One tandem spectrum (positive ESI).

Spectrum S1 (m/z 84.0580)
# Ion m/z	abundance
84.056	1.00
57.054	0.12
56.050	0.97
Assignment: Ion C3H6N3+, likely [M+H]+ of C3H5N3; structure open. Eluted at 520 s.

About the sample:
MS platform: Q Exactive Plus
Preparation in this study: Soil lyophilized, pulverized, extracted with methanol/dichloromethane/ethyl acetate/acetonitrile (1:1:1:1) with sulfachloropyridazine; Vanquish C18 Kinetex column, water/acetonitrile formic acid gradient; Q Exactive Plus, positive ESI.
Material: backyard soil
State: GA
Extract: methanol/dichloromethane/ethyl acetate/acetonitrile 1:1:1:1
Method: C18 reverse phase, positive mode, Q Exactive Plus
Setting: city: Thomaston
Study: Universtiy of Oklahoma USA soils 2019
